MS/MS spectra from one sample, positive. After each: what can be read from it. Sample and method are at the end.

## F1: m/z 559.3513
{97.102, 182} "C7H13+"; {125.097, 519} "C8H13O+"; {127.113, 180} "C8H15O+"; {153.092, 114} "C9H13O2+"; {171.103, 482} "C9H15O3+"; {189.114, 366} "C9H17O4+"; {227.130, 999} "C12H19O4+"; {228.134, 206}; {245.138, 97} "C12H21O5+"; {371.245, 620} "C20H35O6+"; {372.248, 94}; {397.224, 429} "C21H33O7+"; {415.235, 352} "C21H35O8+"; {541.341, 185} "C29H49O9+"
Annotation: Ion formula probably C29H51O10+. Retention time: 7.6 min.

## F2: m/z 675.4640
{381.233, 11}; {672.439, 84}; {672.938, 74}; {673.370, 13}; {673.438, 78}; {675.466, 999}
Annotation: Ion formula probably C34H68NaO11+. Retention time: 8.9 min.

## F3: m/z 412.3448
{95.087, 63}; {99.044, 123} "C5H7O2+"; {107.088, 61}; {119.085, 188} "C9H11+"; {121.102, 66} "C9H13+"; {141.127, 62} "C9H17O+"; {155.107, 65} "C9H15O2+"; {169.160, 155} "C11H21O+"; {183.139, 89} "C11H19O2+"; {261.224, 61}; {323.260, 999} "C20H35O3+"; {324.265, 227}; {410.260, 73}; {412.344, 327} "C24H46NO4+ (precursor)"
Annotation: Ion formula probably C24H46NO4+. Retention time: 6.5 min.

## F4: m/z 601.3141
{179.070, 131}; {259.037, 187}; {315.098, 377}; {316.104, 70}; {427.363, 42}; {471.176, 94} "C20H33NaO9P+"; {499.246, 141}; {501.265, 59}; {527.241, 169} "C24H41NaO9P+"; {528.241, 54}; {545.252, 140} "C24H43NaO10P+"; {546.250, 36}; {599.409, 74}; {601.313, 999} "C28H51NaO10P+ (precursor)"
Annotation: C28H51NaO10P+; most likely C28H51O10P as [M+Na]+. No structure assigned. This scan alone may not settle the call. Retention time: 8.8 min.

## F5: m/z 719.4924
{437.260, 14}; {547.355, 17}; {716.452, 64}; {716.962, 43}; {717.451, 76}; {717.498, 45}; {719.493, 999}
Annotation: Ion formula probably C36H72NaO12+. This ion alone may not settle the call. Retention time: 8.9 min.

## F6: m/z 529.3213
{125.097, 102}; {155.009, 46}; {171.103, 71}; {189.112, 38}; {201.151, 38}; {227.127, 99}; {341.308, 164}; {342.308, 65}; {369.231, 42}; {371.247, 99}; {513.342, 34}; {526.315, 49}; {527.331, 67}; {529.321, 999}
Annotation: Fragments with one fitting formula: 125.097 C8H13O+. Retention time: 7.6 min.

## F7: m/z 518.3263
{104.107, 200} "C5H14NO+"; {105.034, 173} "C7H5O+"; {146.982, 188} "C2H5NaO4P+"; {149.060, 662} "C9H9O2+"; {227.129, 113} "C12H19O4+"; {309.169, 93}; {313.278, 151} "C22H35N+•"; {314.279, 111}; {459.251, 999} "C21H41NaO7P+"; {460.251, 277}; {515.302, 255}; {515.364, 201}; {516.303, 118}; {518.325, 371} "C24H50NNaO7P+ (precursor)"
Annotation: Likely the lipid LPC 16:0 (C24H50NO7P, [M+Na]+). Retention time: 7.1 min.

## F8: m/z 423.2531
{106.990, 12}; {134.985, 154} "C3H4O4P+"; {152.996, 257} "C3H6O5P+"; {153.999, 15}; {162.980, 349} "C4H4O5P+"; {163.984, 20}; {180.991, 999} "C4H6O6P+"; {181.994, 32}; {182.994, 12}; {199.002, 64}; {237.053, 52} "C8H14O6P+"; {255.064, 20}; {311.125, 20}
Annotation: Tentatively dibutyl 2-dibutoxyphosphorylbutanedioate, CCCCOC(=O)CC(C(=O)OCCCC)P(=O)(OCCCC)OCCCC (C20H39O7P, [M+H]+). This scan alone may not settle the call. Retention time: 8.0 min.
Structure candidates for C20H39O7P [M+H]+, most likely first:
- dibutyl 2-dibutoxyphosphorylbutanedioate, CCCCOC(=O)CC(C(=O)OCCCC)P(=O)(OCCCC)OCCCC 54%
- other 46%

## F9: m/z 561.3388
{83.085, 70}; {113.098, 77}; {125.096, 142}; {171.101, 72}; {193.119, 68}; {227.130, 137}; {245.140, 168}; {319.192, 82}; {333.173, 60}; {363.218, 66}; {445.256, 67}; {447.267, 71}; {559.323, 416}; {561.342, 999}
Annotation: Fragments with one fitting formula: 83.085 C6H11+. Retention time: 6.8 min.

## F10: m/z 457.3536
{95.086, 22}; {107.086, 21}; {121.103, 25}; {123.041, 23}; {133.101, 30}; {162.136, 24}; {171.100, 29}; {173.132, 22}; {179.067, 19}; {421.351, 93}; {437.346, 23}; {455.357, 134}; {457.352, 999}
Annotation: Ion formula probably C26H49O6+. This ion alone may not settle the call. Retention time: 8.6 min.

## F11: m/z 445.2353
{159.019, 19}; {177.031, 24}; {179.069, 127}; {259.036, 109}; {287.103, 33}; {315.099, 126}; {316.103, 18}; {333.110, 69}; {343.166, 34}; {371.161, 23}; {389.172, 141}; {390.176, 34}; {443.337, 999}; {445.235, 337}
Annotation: Ion formula probably C20H39NaO7P+. Retention time: 8.1 min.

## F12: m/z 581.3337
{125.097, 24} "C8H13O+"; {171.101, 30} "C9H15O3+"; {189.115, 35}; {211.095, 110} "C9H16NaO4+"; {227.128, 56} "C12H19O4+"; {249.112, 16}; {371.246, 52} "C20H35O6+"; {393.229, 228}; {394.232, 59}; {437.217, 114} "C21H34NaO8+"; {438.218, 22}; {578.346, 19}; {579.316, 49}; {581.333, 999} "C29H50NaO10+ (precursor)"
Annotation: Ion formula probably C29H50NaO10+. Retention time: 7.6 min.

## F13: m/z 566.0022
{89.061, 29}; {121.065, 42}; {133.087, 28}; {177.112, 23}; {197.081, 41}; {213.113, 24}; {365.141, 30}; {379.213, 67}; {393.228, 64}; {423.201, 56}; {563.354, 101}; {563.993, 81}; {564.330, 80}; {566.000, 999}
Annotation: Fragments with one fitting formula: 133.087 C6H13O3+, 89.061 C4H9O2+. Commonly read as 133.087 (polyethylene glycol unit), 89.061 (polyethylene glycol unit), though other structures fit. Retention time: 7.4 min.

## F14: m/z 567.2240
{227.126, 13} "C10H20NaO4+"; {233.079, 49} "C11H14NaO4+"; {253.159, 11} "C18H21O+"; {347.112, 199}; {348.113, 34}; {445.185, 133}; {446.194, 35}; {447.190, 11}; {506.333, 12}; {507.299, 13}; {563.860, 38}; {564.361, 54}; {565.361, 87}; {567.223, 999} "C29H36NaO10+ (precursor)"
Annotation: C29H36NaO10+; most likely C29H36O10 as [M+Na]+. No structure assigned. This scan alone may not settle the call. Retention time: 7.6 min.

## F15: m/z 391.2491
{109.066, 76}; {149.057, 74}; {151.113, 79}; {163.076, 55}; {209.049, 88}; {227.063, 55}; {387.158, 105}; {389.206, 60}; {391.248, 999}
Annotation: Ion formula probably C21H36NaO5+. This scan alone may not settle the call. Retention time: 6.9 min.

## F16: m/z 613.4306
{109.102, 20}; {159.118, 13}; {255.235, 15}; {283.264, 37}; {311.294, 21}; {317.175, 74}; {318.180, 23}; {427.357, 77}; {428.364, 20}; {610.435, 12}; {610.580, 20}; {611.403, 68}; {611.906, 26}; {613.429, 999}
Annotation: Fragments with one fitting formula: 159.118 C12H15+, 109.102 C8H13+. Retention time: 9.1 min.

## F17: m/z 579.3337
{152.998, 76}; {180.990, 500} "C4H6O6P+"; {191.012, 55}; {199.002, 56}; {216.991, 107} "C7H6O6P+"; {219.004, 91} "C7H8O6P+"; {235.002, 283}; {244.987, 183}; {262.996, 999}; {263.999, 68}; {291.063, 56} "C11H16O7P+"; {319.063, 136}; {576.395, 76}; {577.409, 191}
Annotation: C28H52O10P+; most likely C28H51O10P as [M+H]+. No structure assigned. This scan alone may not settle the call. Retention time: 8.8 min.
Structure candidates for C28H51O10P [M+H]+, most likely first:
- CCCCOC(=O)CC(C(=O)OCCCC)P(=O)(OCCCC)C(CC(=O)OCCCC)C(=O)OCCCC (in silico) 13%
- other 87%

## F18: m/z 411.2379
{95.087, 34}; {109.103, 41}; {121.102, 43} "C9H13+"; {127.114, 35}; {135.081, 39} "C9H11O+"; {167.146, 33}; {201.150, 269} "C11H21O3+"; {211.095, 366}; {212.096, 42}; {245.070, 36}; {267.119, 65}; {323.261, 252}; {409.251, 55}; {411.238, 999} "C20H36NaO7+ (precursor)"
Annotation: Ion formula probably C20H36NaO7+. Retention time: 6.7 min.

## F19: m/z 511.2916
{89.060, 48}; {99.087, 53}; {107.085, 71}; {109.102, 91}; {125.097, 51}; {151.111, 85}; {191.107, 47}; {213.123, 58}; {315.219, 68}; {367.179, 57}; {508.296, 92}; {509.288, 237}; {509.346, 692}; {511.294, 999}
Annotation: Fragments with one fitting formula: 125.097 C8H13O+, 109.102 C8H13+, 89.060 C4H9O2+. Retention time: 7.0 min.

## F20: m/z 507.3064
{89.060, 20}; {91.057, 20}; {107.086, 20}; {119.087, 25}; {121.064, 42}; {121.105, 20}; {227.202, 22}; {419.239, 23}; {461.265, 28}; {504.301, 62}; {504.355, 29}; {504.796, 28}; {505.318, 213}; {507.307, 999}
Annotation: Precursor loses C2H6O to 461.265. Fragments with one fitting formula: 107.086 C8H11+, 89.060 C4H9O2+. Retention time: 7.6 min.

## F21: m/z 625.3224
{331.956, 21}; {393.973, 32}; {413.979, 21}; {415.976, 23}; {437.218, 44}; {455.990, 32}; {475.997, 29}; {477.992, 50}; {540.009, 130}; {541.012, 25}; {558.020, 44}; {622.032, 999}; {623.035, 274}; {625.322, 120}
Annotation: Ion formula probably C30H50NaO12+. This scan alone may not settle the call. Some main peaks are unassigned, so the spectrum may be mixed. Retention time: 6.4 min.

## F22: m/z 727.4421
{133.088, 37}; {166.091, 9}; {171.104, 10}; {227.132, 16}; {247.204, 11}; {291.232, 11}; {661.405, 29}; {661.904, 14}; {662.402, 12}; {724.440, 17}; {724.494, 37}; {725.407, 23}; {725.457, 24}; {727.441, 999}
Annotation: No annotation. Retention time: 7.5 min.

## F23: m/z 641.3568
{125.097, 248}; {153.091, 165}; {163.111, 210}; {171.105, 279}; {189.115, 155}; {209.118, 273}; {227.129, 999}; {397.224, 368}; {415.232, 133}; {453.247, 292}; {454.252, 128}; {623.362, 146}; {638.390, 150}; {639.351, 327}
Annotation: Fragments with one fitting formula: 125.097 C8H13O+. Retention time: 6.8 min.

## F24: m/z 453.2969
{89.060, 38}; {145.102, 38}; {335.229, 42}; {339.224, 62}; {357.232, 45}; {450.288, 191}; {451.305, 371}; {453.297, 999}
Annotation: Ion formula probably C27H42NaO4+. Retention time: 7.7 min.

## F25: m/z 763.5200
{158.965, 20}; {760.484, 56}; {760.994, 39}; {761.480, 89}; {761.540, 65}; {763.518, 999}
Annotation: Ion formula probably C38H76NaO13+. This ion alone may not settle the call. Retention time: 8.9 min.

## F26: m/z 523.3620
{123.115, 29}; {165.092, 31} "C10H13O2+"; {209.078, 123} "C9H14NaO4+"; {211.095, 409} "C9H16NaO4+"; {267.120, 40}; {313.274, 132} "C19H37O3+"; {314.281, 55}; {481.353, 28}; {520.360, 38}; {521.348, 386}; {523.362, 999} "C28H52NaO7+ (precursor)"
Annotation: Ion formula probably C28H52NaO7+. Retention time: 9.1 min.

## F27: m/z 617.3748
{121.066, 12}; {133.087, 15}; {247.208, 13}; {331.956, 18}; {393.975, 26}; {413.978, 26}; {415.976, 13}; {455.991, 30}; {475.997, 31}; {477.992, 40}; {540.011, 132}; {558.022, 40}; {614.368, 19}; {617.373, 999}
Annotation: Fragments with one fitting formula: 133.087 C6H13O3+, 121.066 C8H9O+. Retention time: 7.5 min.

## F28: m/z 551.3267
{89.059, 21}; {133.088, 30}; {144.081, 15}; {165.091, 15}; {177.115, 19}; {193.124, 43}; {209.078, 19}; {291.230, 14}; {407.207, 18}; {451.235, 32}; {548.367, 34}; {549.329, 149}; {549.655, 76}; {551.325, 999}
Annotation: Fragments with one fitting formula: 144.081 C10H10N+, 89.059 C4H9O2+. Retention time: 7.4 min.

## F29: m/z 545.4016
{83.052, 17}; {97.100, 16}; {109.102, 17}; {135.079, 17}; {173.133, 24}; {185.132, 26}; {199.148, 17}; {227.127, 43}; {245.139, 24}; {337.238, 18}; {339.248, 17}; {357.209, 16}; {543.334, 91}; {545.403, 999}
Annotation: Fragments with one fitting formula: 173.133 C13H17+, 109.102 C8H13+. Retention time: 8.2 min.

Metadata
Species: Homo sapiens
Acquired on: maXis
Preparation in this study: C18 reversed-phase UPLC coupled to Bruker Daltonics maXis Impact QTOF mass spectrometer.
Study design: Human fecal samples analysed by untargeted LC-MS metabolomics.
Method: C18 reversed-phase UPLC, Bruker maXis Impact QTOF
Material: feces
Dataset: ONR - Human- QTOF
Keywords: human, fecal
Accession: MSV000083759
